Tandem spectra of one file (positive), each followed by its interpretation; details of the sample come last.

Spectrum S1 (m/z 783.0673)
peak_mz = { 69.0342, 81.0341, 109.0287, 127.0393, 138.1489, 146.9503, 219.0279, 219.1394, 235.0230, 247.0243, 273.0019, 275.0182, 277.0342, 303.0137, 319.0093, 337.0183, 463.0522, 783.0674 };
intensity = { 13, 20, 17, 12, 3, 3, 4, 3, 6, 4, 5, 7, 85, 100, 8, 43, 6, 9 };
assignment = ["C4H5O+", "C5H5O+", "C6H5O2+", "", "", "", "", "", "C11H7O6+", "C12H7O6+", "", "C13H7O7+", "C13H9O7+", "", "", "C14H9O10+", "C20H15O13+", "C34H23O22+ (precursor)"]
Annotation: Likely formula C34H22O22 ([M+H]+, ion C34H23O22+). Likely class: Tannins. tR 4.5 min.

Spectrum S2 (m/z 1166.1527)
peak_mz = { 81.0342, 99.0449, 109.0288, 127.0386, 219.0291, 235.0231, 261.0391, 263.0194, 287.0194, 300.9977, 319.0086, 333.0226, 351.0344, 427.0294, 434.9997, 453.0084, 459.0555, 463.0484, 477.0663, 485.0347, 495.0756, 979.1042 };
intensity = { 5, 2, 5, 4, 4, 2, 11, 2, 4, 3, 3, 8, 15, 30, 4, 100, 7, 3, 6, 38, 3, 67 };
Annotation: By mass alone: 109.0288 C6H5O2+, 81.0342 C5H5O+. tR 4.5 min.

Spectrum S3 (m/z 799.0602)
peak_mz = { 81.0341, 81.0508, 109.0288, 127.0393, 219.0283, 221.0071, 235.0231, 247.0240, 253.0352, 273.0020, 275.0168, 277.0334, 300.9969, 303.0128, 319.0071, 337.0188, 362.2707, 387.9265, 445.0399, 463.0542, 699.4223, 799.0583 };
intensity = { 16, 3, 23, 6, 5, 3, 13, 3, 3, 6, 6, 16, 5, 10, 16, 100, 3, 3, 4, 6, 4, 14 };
assignment = ["C5H5O+", "", "C6H5O2+", "", "C11H7O5+", "", "C11H7O6+", "", "", "", "", "C13H9O7+", "", "", "", "C14H9O10+", "", "", "", "", "", "C34H23O23+ (precursor)"]
Annotation: Likely formula C34H22O23 ([M+H]+, ion C34H23O23+). Likely class: Tannins. tR 4.5 min.

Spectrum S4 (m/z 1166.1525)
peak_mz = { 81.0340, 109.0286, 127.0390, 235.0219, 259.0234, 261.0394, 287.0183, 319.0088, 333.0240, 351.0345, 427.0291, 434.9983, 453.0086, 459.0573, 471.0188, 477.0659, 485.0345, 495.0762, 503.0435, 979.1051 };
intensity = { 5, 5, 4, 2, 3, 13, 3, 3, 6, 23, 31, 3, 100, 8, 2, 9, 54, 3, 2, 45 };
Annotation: By mass alone: 109.0286 C6H5O2+, 81.0340 C5H5O+. tR 4.4 min.

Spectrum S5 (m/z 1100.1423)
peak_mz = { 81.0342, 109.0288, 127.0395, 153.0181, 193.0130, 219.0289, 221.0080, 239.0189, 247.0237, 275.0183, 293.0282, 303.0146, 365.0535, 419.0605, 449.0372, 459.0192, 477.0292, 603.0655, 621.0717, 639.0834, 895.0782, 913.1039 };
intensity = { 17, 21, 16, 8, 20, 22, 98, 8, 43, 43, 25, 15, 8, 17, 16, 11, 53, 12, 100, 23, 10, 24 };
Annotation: By mass alone: 109.0288 C6H5O2+, 81.0342 C5H5O+. tR 4.5 min.

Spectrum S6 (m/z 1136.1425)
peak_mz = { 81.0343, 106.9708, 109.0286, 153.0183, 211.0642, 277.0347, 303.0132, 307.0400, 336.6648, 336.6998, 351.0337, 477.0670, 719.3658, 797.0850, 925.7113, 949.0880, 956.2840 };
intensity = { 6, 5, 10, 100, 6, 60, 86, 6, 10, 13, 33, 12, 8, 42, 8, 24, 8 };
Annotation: By mass alone: 109.0286 C6H5O2+, 81.0343 C5H5O+. tR 4.5 min.

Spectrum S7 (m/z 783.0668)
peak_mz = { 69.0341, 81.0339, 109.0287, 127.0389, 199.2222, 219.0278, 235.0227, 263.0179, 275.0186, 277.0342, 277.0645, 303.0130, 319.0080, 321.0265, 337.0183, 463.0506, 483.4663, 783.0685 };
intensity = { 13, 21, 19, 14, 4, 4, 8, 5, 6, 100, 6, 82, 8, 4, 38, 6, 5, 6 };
assignment = ["C4H5O+", "C5H5O+", "C6H5O2+", "", "", "", "", "C12H7O7+", "C13H7O7+", "C13H9O7+", "", "", "", "", "C14H9O10+", "C20H15O13+", "", "C34H23O22+ (precursor)"]
Annotation: Likely formula C34H22O22 ([M+H]+, ion C34H23O22+). Likely class: Tannins. tR 4.4 min.

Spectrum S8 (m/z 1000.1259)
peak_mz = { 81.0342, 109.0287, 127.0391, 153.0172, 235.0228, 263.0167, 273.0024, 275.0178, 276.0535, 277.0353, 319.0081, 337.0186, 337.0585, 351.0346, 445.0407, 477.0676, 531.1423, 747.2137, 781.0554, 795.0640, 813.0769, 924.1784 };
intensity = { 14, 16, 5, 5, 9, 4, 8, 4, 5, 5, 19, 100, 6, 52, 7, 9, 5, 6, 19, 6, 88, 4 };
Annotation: By mass alone: 109.0287 C6H5O2+, 81.0342 C5H5O+. tR 4.5 min.

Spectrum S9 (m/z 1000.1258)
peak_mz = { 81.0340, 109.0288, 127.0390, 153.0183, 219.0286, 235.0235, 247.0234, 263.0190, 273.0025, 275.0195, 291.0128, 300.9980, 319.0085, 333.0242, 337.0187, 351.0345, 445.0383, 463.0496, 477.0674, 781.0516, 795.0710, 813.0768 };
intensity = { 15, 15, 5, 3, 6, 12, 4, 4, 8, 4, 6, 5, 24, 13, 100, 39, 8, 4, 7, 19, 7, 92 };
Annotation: By mass alone: 109.0288 C6H5O2+, 81.0340 C5H5O+. tR 4.5 min.

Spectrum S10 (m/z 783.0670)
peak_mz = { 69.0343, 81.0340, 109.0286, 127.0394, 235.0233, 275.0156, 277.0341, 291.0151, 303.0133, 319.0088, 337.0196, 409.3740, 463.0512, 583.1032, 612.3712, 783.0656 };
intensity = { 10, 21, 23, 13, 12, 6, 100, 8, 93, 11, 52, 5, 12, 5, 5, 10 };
assignment = ["C4H5O+", "C5H5O+", "C6H5O2+", "", "C11H7O6+", "", "C13H9O7+", "C13H7O8+", "", "", "C14H9O10+", "", "C20H15O13+", "", "", "C34H23O22+ (precursor)"]
Annotation: Likely formula C34H22O22 ([M+H]+, ion C34H23O22+). Likely class: Tannins. tR 4.5 min.

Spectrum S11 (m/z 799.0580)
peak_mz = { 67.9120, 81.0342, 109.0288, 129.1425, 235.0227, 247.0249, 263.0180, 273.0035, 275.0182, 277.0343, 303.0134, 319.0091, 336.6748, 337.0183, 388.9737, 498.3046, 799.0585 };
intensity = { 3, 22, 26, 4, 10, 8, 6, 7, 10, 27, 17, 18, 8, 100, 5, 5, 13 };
assignment = ["", "C5H5O+", "C6H5O2+", "", "", "C12H7O6+", "C12H7O7+", "", "C13H7O7+", "C13H9O7+", "", "", "", "C14H9O10+", "", "", "C34H23O23+ (precursor)"]
Annotation: Likely formula C34H22O23 ([M+H]+, ion C34H23O23+). Likely class: Tannins. tR 4.5 min.

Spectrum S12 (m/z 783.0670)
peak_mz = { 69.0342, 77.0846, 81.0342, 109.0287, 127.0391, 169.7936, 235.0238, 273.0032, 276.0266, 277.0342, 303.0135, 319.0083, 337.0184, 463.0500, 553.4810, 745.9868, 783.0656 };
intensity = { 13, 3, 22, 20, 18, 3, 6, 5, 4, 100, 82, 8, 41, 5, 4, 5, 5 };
assignment = ["C4H5O+", "", "C5H5O+", "C6H5O2+", "", "", "C11H7O6+", "", "", "C13H9O7+", "", "", "C14H9O10+", "C20H15O13+", "", "", "C34H23O22+ (precursor)"]
Annotation: Likely formula C34H22O22 ([M+H]+, ion C34H23O22+). Likely class: Tannins. tR 4.5 min.

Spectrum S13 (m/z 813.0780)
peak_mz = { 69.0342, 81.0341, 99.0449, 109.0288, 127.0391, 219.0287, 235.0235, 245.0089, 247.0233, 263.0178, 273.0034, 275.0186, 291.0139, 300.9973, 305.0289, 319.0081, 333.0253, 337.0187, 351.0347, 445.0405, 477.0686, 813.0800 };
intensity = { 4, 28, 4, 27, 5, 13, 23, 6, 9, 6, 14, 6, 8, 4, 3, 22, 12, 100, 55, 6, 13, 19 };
assignment = ["C4H5O+", "C5H5O+", "", "C6H5O2+", "", "C11H7O5+", "C11H7O6+", "", "C12H7O6+", "C12H7O7+", "", "C13H7O7+", "C13H7O8+", "", "", "", "C15H9O9+", "C14H9O10+", "C15H11O10+", "C20H13O12+", "C21H17O13+", "C35H25O23+ (precursor)"]
Annotation: Ion formula probably C35H25O23+. tR 4.5 min.

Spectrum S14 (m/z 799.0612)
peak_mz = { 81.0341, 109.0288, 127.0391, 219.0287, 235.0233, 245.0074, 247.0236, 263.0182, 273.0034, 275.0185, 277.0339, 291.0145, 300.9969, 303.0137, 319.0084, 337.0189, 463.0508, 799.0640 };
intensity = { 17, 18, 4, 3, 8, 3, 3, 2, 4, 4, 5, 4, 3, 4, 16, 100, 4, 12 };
assignment = ["C5H5O+", "C6H5O2+", "", "", "C11H7O6+", "", "", "", "", "C13H7O7+", "C13H9O7+", "", "", "", "", "C14H9O10+", "C20H15O13+", "C34H23O23+ (precursor)"]
Annotation: Likely formula C34H22O23 ([M+H]+, ion C34H23O23+). Likely class: Tannins. tR 4.4 min.

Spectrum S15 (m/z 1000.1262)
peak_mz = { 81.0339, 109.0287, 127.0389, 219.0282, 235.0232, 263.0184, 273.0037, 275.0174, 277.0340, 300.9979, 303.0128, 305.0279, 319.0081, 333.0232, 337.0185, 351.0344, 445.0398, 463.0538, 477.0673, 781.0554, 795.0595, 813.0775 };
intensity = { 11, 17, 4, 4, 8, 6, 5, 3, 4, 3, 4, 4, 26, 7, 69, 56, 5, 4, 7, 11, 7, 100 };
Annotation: By mass alone: 109.0287 C6H5O2+, 81.0339 C5H5O+. tR 4.6 min.

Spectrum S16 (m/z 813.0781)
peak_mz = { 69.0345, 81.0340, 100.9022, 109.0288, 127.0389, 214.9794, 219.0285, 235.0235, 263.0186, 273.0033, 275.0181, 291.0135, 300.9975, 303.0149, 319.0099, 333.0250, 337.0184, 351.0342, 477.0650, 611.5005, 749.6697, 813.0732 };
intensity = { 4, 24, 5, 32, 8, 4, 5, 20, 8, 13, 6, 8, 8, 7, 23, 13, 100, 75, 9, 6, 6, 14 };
assignment = ["C4H5O+", "C5H5O+", "", "C6H5O2+", "", "", "C11H7O5+", "C11H7O6+", "C12H7O7+", "", "C13H7O7+", "C13H7O8+", "", "", "", "C15H9O9+", "C14H9O10+", "C15H11O10+", "C21H17O13+", "", "", "C35H25O23+ (precursor)"]
Annotation: Ion formula probably C35H25O23+. tR 4.5 min.

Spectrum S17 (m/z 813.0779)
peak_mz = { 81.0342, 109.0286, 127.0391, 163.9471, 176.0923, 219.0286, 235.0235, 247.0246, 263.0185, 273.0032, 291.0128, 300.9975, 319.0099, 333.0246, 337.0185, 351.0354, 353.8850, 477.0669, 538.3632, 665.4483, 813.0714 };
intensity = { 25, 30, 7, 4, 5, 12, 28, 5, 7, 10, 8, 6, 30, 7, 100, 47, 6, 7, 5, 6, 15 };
assignment = ["C5H5O+", "C6H5O2+", "", "", "", "C11H7O5+", "C11H7O6+", "C12H7O6+", "C12H7O7+", "", "C13H7O8+", "", "", "C15H9O9+", "C14H9O10+", "C15H11O10+", "", "C21H17O13+", "", "", "C35H25O23+ (precursor)"]
Annotation: Ion formula probably C35H25O23+. tR 4.5 min.

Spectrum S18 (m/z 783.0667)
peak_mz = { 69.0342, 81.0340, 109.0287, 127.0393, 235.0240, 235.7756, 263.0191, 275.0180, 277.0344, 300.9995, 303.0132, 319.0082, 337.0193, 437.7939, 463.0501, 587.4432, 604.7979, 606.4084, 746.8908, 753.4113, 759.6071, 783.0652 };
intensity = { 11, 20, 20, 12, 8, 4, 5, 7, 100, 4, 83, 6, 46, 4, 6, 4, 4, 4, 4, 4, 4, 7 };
assignment = ["C4H5O+", "C5H5O+", "C6H5O2+", "", "C11H7O6+", "", "C12H7O7+", "C13H7O7+", "C13H9O7+", "", "", "", "C14H9O10+", "", "C20H15O13+", "", "", "", "", "", "", "C34H23O22+ (precursor)"]
Annotation: Likely formula C34H22O22 ([M+H]+, ion C34H23O22+). Likely class: Tannins. tR 4.5 min.

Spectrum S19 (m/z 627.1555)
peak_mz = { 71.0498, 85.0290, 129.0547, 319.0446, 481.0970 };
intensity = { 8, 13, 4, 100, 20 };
assignment = ["C4H7O+", "C4H5O2+", "", "C15H11O8+", "C21H21O13+"]
Annotation: [M+H]+ of C27H30O17; a weak lead is CC1OC(Oc2c(-c3cc(O)c(O)c(O)c3)oc3cc(OC4OC(CO)C(O)C(O)C4O)cc(O)c3c2=O)C(O)C(O)C1O or something close to it. Likely class: Flavonoids. tR 4.5 min.

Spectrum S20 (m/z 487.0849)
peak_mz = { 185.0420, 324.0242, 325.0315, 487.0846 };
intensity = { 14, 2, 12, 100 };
assignment = ["C6H10NaO5+", "C15H9NaO7+•", "C15H10NaO7+", "C21H20NaO12+ (precursor)"]
Annotation: [M+Na]+ of C21H20O12; a weak lead is Hyperoside, O=c1c(OC2OC(CO)C(O)C(O)C2O)c(-c2ccc(O)c(O)c2)oc2cc(O)cc(O)c12 or something close to it. Likely class: Flavonoids. tR 4.6 min.
Possible structures for C21H20O12 [M+Na]+ (probability): 65% Hyperoside, O=c1c(OC2OC(CO)C(O)C(O)C2O)c(-c2ccc(O)c(O)c2)oc2cc(O)cc(O)c12; 8% Isoquercitroside, O=c1c(OC2OC(C(O)CO)C(O)C2O)c(-c2ccc(O)c(O)c2)oc2cc(O)cc(O)c12; 27% none of these

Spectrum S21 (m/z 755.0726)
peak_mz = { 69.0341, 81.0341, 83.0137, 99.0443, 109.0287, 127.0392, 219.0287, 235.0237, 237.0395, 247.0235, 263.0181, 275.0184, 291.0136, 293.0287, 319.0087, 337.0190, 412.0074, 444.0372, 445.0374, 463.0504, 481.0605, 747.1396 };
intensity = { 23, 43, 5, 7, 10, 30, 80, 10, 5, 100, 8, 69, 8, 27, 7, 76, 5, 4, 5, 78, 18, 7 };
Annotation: Ranked ion formulas (unconfirmed): C33H23O21+, score 0.89. If right, neutral C33H22O21, [M+H]+. Under C33H23O21+: fragment formulas: 463.0504 C20H15O13+, 337.0190 C14H9O10+, 293.0287 C13H9O8+, 291.0136 C13H7O8+, 275.0184 C13H7O7+, 263.0181 C12H7O7+, 247.0235 C12H7O6+, 237.0395 C11H9O6+, 235.0237 C11H7O6+, 219.0287 C11H7O5+, 109.0287 C6H5O2+, 99.0443 C5H7O2+, 83.0137 C4H3O2+, 81.0341 C5H5O+, 69.0341 C4H5O+. tR 4.5 min.

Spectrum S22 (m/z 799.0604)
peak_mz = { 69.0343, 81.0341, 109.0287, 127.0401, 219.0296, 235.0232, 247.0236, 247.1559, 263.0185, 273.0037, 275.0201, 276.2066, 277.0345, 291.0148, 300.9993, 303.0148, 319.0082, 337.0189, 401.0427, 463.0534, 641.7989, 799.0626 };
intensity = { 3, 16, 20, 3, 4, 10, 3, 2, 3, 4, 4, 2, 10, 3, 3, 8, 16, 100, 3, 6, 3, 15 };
assignment = ["", "C5H5O+", "C6H5O2+", "", "", "C11H7O6+", "", "", "", "", "C13H7O7+", "", "C13H9O7+", "", "", "", "", "C14H9O10+", "", "C20H15O13+", "", "C34H23O23+ (precursor)"]
Annotation: Likely formula C34H22O23 ([M+H]+, ion C34H23O23+). Likely class: Tannins. tR 4.5 min.

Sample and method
Organism or sample type: Boswellia sacra
Acquired on: Orbitrap Fusion
Study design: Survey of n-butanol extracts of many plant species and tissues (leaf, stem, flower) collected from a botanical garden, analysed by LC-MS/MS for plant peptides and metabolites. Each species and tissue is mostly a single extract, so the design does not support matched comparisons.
Material: leaf
Setting: botanical garden, adult live plants
Project: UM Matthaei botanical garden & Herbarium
